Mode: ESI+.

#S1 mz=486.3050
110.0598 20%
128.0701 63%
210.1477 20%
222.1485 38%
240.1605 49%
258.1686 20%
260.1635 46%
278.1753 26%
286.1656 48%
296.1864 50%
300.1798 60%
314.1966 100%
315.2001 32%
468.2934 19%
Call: Neutral losses: H2O to 468.2934. Tentative formulas, best first: C25H44NO8+ 0.84. Top candidate: [M+H]+ of C25H43NO8. If C25H44NO8+: fragment formulas: 468.2934 C25H42NO7+, 314.1966 C16H28NO5+, 300.1798 C15H26NO5+, 296.1864 C16H26NO4+, 286.1656 C14H24NO5+, 278.1753 C16H24NO3+, 260.1635 C16H22NO2+, 258.1686 C13H24NO4+, 240.1605 C13H22NO3+, 222.1485 C13H20NO2+, 210.1477 C12H20NO2+, 128.0701 C6H10NO2+, 110.0598 C6H8NO+. tR 5.1 min.

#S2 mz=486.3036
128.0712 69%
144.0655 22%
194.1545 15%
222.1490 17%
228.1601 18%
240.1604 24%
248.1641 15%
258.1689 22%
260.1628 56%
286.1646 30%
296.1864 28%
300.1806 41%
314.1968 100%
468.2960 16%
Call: Neutral losses: H2O to 468.2960. Tentative formulas, best first: C25H44NO8+ 0.87. Top candidate: [M+H]+ of C25H43NO8. If C25H44NO8+: main product ions: 468.2960 C25H42NO7+, 314.1968 C16H28NO5+, 300.1806 C15H26NO5+, 296.1864 C16H26NO4+, 286.1646 C14H24NO5+, 260.1628 C16H22NO2+, 258.1689 C13H24NO4+, 248.1641 C15H22NO2+, 240.1604 C13H22NO3+, 228.1601 C12H22NO3+, 222.1490 C13H20NO2+, 194.1545 C12H20NO+, 144.0655 C6H10NO3+, 128.0712 C6H10NO2+. tR 5.1 min.

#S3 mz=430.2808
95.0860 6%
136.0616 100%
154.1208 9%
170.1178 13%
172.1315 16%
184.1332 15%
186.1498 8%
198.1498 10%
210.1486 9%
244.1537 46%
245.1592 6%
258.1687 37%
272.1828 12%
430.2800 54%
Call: C23H36N5O3+; most likely C23H35N5O3 as [M+H]+. No structure assigned. tR 5.2 min.
Assigned peaks: m/z 95.0860 C7H11+; m/z 136.0616 C5H6N5+; m/z 170.1178 C9H16NO2+; m/z 184.1332 C10H18NO2+; m/z 198.1498 C11H20NO2+; m/z 210.1486 C12H20NO2+; m/z 244.1537 C13H18N5+; m/z 258.1687 C14H20N5+; m/z 430.2800 C23H36N5O3+ (precursor)

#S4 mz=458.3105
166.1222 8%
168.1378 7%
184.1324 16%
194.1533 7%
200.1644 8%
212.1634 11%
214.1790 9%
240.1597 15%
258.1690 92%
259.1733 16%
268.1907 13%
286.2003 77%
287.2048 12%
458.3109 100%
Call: Tentative formulas, best first: C24H44NO7+ 0.36. tR 5.4 min.

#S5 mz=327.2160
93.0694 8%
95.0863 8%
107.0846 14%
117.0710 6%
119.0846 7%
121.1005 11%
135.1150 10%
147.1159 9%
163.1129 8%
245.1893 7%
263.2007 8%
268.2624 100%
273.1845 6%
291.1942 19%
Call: The ion is C18H31O5+. A better scan would help confirm this. Some main peaks are unassigned, so the spectrum may be mixed. tR 5.4 min.

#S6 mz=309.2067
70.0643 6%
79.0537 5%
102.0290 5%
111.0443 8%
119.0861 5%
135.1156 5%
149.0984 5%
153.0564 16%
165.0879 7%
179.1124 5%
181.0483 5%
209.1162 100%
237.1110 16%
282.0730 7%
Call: Tentative composition C18H29O4+. A better scan would help confirm this. tR 5.4 min.
Assigned peaks: m/z 79.0537 C6H7+; m/z 111.0443 C6H7O2+; m/z 119.0861 C9H11+; m/z 135.1156 C10H15+; m/z 181.0483 C9H9O4+; m/z 209.1162 C12H17O3+; m/z 237.1110 C13H17O4+ loss of C5H12

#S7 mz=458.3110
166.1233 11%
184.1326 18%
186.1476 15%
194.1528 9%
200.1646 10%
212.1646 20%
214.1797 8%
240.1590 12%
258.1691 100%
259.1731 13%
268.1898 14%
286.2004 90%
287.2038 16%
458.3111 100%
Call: Low-mass fragments fit 166.1233 C10H16NO+. Tentative formulas, best first: C24H44NO7+ 0.48. tR 5.4 min.

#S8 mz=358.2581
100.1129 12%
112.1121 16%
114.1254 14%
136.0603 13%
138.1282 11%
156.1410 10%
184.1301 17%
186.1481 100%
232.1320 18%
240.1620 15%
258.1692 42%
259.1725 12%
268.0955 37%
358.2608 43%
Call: Low-mass fragments fit 138.1282 C9H16N+, 112.1121 C7H14N+, 100.1129 C6H14N+. tR 5.5 min.

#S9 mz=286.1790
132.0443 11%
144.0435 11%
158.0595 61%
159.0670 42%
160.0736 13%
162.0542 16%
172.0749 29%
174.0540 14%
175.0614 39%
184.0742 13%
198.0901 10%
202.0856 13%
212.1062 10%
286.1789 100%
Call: Tentatively 1-hydroxy-2-(non-1-en-1-yl)quinolin-4-one, CCCCCCCC=Cc1cc(=O)c2ccccc2n1O (C18H23NO2, [M+H]+). Likely class: Quinolines and derivatives. tR 5.6 min.
Assigned peaks: m/z 132.0443 C8H6NO+; m/z 144.0435 C9H6NO+; m/z 158.0595 C10H8NO+; m/z 159.0670 C10H9NO+•; m/z 162.0542 C9H8NO2+; m/z 172.0749 C11H10NO+; m/z 174.0540 C10H8NO2+; m/z 175.0614 C10H9NO2+•; m/z 184.0742 C12H10NO+; m/z 198.0901 C13H12NO+ loss of C5H12O; m/z 202.0856 C12H12NO2+ loss of C6H12; m/z 212.1062 C14H14NO+ loss of C4H10O; m/z 286.1789 C18H24NO2+ (precursor)
Possible structures for C18H23NO2 [M+H]+ (probability): 0.58 1-hydroxy-2-(non-1-en-1-yl)quinolin-4-one, CCCCCCCC=Cc1cc(=O)c2ccccc2n1O; 0.17 CCCCCC=CCc1c(C)c(O)c2ccccc2[n+]1[O-]; 0.25 other

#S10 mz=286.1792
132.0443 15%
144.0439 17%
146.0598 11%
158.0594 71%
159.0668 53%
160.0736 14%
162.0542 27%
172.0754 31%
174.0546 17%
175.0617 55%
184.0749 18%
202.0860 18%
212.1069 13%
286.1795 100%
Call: Tentatively 1-hydroxy-2-(non-1-en-1-yl)quinolin-4-one, CCCCCCCC=Cc1cc(=O)c2ccccc2n1O (C18H23NO2, [M+H]+). Likely class: Quinolines and derivatives. tR 5.6 min.
Assigned peaks: m/z 132.0443 C8H6NO+; m/z 144.0439 C9H6NO+; m/z 146.0598 C9H8NO+; m/z 158.0594 C10H8NO+; m/z 159.0668 C10H9NO+•; m/z 162.0542 C9H8NO2+; m/z 172.0754 C11H10NO+; m/z 174.0546 C10H8NO2+; m/z 175.0617 C10H9NO2+•; m/z 184.0749 C12H10NO+; m/z 202.0860 C12H12NO2+ loss of C6H12; m/z 212.1069 C14H14NO+ loss of C4H10O; m/z 286.1795 C18H24NO2+ (precursor)
Possible structures for C18H23NO2 [M+H]+ (probability): 0.58 1-hydroxy-2-(non-1-en-1-yl)quinolin-4-one, CCCCCCCC=Cc1cc(=O)c2ccccc2n1O; 0.17 CCCCCC=CCc1c(C)c(O)c2ccccc2[n+]1[O-]; 0.25 other

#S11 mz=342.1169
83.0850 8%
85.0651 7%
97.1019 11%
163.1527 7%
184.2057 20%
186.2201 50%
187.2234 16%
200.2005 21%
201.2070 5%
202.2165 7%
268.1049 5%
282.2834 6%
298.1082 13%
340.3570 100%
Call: Low-mass fragments fit 97.1019 C7H13+, 85.0651 C5H9O+, 83.0850 C6H11+. tR 5.7 min.

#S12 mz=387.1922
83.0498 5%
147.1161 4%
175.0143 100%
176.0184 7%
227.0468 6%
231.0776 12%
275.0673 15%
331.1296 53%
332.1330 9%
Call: Tentative composition C19H32O6P+. tR 5.7 min.
Assigned peaks: m/z 83.0498 C5H7O+; m/z 147.1161 C11H15+; m/z 175.0143 C6H8O4P+; m/z 227.0468 C10H12O4P+; m/z 231.0776 C10H16O4P+; m/z 275.0673 C11H16O6P+; m/z 331.1296 C15H24O6P+ loss of C4H8
Possible structures for C19H31O6P [M+H]+ (probability): 0.18 CC(C)(C)c1ccc(OP2(=O)OCC(CO)(CO)CO2)c(C(C)(C)C)c1 (in silico); 0.82 other

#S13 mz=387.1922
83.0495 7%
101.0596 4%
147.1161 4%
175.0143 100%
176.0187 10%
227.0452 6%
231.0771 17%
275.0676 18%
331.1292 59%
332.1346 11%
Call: Tentative composition C19H32O6P+. tR 5.7 min.
Assigned peaks: m/z 83.0495 C5H7O+; m/z 101.0596 C5H9O2+; m/z 147.1161 C11H15+; m/z 175.0143 C6H8O4P+; m/z 227.0452 C10H12O4P+; m/z 231.0771 C10H16O4P+; m/z 275.0676 C11H16O6P+; m/z 331.1292 C15H24O6P+ loss of C4H8
Possible structures for C19H31O6P [M+H]+ (probability): 0.18 CC(C)(C)c1ccc(OP2(=O)OCC(CO)(CO)CO2)c(C(C)(C)C)c1 (in silico); 0.82 other

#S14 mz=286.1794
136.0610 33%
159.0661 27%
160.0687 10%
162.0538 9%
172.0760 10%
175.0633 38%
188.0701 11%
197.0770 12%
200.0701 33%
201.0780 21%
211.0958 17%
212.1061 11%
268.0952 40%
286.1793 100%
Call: The ion is C18H24NO2+. tR 5.8 min.

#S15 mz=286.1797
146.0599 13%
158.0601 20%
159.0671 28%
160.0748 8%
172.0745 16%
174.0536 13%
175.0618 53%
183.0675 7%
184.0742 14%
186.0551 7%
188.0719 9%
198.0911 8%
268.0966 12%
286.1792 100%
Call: Tentatively 1-hydroxy-2-(non-1-en-1-yl)quinolin-4-one, CCCCCCCC=Cc1cc(=O)c2ccccc2n1O (C18H23NO2, [M+H]+). Likely class: Quinolines and derivatives. tR 5.9 min.
Assigned peaks: m/z 146.0599 C9H8NO+; m/z 158.0601 C10H8NO+; m/z 159.0671 C10H9NO+•; m/z 160.0748 C10H10NO+; m/z 172.0745 C11H10NO+; m/z 174.0536 C10H8NO2+; m/z 175.0618 C10H9NO2+•; m/z 183.0675 C12H9NO+•; m/z 184.0742 C12H10NO+; m/z 186.0551 C11H8NO2+; m/z 198.0911 C13H12NO+ loss of C5H12O; m/z 286.1792 C18H24NO2+ (precursor)
Possible structures for C18H23NO2 [M+H]+ (probability): 0.56 1-hydroxy-2-(non-1-en-1-yl)quinolin-4-one, CCCCCCCC=Cc1cc(=O)c2ccccc2n1O; 0.17 CCCCCC=CCc1c(C)c(O)c2ccccc2[n+]1[O-]; 0.27 other

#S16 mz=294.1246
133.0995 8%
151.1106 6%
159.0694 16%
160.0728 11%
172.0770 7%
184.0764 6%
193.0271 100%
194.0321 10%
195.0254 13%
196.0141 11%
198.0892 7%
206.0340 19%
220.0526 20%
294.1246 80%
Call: Likely calcium adduct ion: CaC12H27O3Cl+. tR 6.0 min.

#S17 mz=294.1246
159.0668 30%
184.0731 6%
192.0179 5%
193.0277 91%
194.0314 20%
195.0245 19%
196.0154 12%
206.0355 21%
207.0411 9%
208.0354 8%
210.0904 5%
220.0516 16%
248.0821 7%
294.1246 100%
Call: Likely calcium adduct ion: CaC12H27O3Cl+. tR 6.0 min.

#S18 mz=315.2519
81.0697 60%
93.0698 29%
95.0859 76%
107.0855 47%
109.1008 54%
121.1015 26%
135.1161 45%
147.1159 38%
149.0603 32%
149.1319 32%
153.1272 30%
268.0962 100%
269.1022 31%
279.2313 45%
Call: C18H35O4+; most likely C18H34O4 as [M+H]+. No structure assigned. tR 6.2 min.
Assigned peaks: m/z 81.0697 C6H9+; m/z 93.0698 C7H9+; m/z 95.0859 C7H11+; m/z 107.0855 C8H11+; m/z 109.1008 C8H13+; m/z 121.1015 C9H13+; m/z 135.1161 C10H15+; m/z 147.1159 C11H15+; m/z 149.1319 C11H17+; m/z 153.1272 C10H17O+; m/z 279.2313 C18H31O2+ loss of 2 H2O

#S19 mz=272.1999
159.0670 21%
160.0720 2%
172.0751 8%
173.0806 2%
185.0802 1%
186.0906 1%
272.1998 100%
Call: Likely 2-Nonylquinolin-4(1h)-One, CCCCCCCCCc1cc(=O)c2ccccc2[nH]1 or a close isomer (C18H25NO, [M+H]+). Likely class: Quinolines and derivatives. tR 6.2 min.
Assigned peaks: m/z 159.0670 C10H9NO+•; m/z 172.0751 C11H10NO+; m/z 186.0906 C12H12NO+ loss of C6H14; m/z 272.1998 C18H26NO+ (precursor)
Possible structures for C18H25NO [M+H]+ (probability): 0.32 2-Nonylquinolin-4(1h)-One, CCCCCCCCCc1cc(=O)c2ccccc2[nH]1; 0.04 3-methyl-2-octyl-1H-quinolin-4-one, CCCCCCCCc1[nH]c2ccccc2c(=O)c1C; 0.64 other

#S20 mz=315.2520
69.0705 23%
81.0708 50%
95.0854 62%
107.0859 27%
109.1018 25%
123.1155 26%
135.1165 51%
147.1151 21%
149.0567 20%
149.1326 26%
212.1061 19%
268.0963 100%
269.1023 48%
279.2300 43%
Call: Neutral losses: 2 H2O to 279.2300. Low-mass fragments fit 109.1018 C8H13+, 107.0859 C8H11+, 95.0854 C7H11+, 81.0708 C6H9+, 69.0705 C5H9+. tR 6.2 min.

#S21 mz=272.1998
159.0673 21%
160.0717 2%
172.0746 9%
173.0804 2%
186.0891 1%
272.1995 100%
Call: Likely 2-Nonylquinolin-4(1h)-One, CCCCCCCCCc1cc(=O)c2ccccc2[nH]1 or a close isomer (C18H25NO, [M+H]+). Likely class: Quinolines and derivatives. tR 6.2 min.
Assigned peaks: m/z 159.0673 C10H9NO+•; m/z 172.0746 C11H10NO+; m/z 272.1995 C18H26NO+ (precursor)
Possible structures for C18H25NO [M+H]+ (probability): 0.32 2-Nonylquinolin-4(1h)-One, CCCCCCCCCc1cc(=O)c2ccccc2[nH]1; 0.04 3-methyl-2-octyl-1H-quinolin-4-one, CCCCCCCCc1[nH]c2ccccc2c(=O)c1C; 0.64 other

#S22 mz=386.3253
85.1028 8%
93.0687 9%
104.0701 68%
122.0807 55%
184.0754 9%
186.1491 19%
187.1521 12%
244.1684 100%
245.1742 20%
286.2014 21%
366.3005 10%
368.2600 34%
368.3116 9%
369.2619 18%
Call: Tentative composition C22H44NO4+. A better scan would help confirm this. tR 6.2 min.

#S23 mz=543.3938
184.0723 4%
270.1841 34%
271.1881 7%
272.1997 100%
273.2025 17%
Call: Tentative composition C36H51N2O2+. tR 6.3 min.
Assigned peaks: m/z 270.1841 C18H24NO+; m/z 272.1997 C18H26NO+

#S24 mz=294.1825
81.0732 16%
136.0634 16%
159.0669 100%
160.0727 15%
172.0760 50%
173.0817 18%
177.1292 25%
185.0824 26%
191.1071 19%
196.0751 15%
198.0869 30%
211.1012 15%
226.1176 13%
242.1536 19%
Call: [M+Na]+ of C18H25NO; a weak lead is 2-Nonylquinolin-4(1h)-One, CCCCCCCCCc1cc(=O)c2ccccc2[nH]1 or something close to it. tR 6.3 min.

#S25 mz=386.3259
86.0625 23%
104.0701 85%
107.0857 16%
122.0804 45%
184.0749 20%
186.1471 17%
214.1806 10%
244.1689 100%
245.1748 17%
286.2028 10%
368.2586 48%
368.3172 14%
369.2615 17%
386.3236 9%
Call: The ion is C22H44NO4+. A better scan would help confirm this. tR 6.3 min.

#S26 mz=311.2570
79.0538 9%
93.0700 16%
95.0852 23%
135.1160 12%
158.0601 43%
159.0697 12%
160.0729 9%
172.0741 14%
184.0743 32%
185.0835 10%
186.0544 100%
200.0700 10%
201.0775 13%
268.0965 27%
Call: Low-mass fragments fit 135.1160 C10H15+, 95.0852 C7H11+, 93.0700 C7H9+, 79.0538 C6H7+. tR 6.3 min.

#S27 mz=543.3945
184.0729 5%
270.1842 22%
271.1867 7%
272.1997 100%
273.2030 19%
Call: Tentative composition C36H51N2O2+. tR 6.3 min.
Assigned peaks: m/z 270.1842 C18H24NO+; m/z 272.1997 C18H26NO+

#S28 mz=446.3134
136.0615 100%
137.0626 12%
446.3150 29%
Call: Tentative composition C24H40N5O3+. tR 6.3 min.
Assigned peaks: m/z 136.0615 C5H6N5+; m/z 446.3150 C24H40N5O3+ (precursor)
Possible structures for C24H39N5O3 [M+H]+ (probability): 0.11 COC(=O)CCCCCCCCCCCCCCCCC(=O)Nc1ncnc2nc[nH]c12 (in silico); 0.89 other

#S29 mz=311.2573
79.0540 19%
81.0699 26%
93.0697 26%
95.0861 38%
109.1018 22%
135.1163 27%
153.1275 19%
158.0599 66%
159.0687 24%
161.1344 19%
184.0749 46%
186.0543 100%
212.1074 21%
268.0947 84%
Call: Low-mass fragments fit 153.1275 C10H17O+, 135.1163 C10H15+, 109.1018 C8H13+, 95.0861 C7H11+, 93.0697 C7H9+, 81.0699 C6H9+, 79.0540 C6H7+. tR 6.3 min.

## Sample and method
Sample origin: Pseudomonas aeruginosa
Mass spectrometer: impact
This injection: setting: static 24-well plate, 37 C; time: 72 h; medium: Soothill artificial sputum medium; porcine gastric mucin % w/v: 0.5; strain: PAO1
Title: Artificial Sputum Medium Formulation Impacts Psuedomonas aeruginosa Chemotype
Keywords: artificial sputum medium, ASM, Biofilm
MassIVE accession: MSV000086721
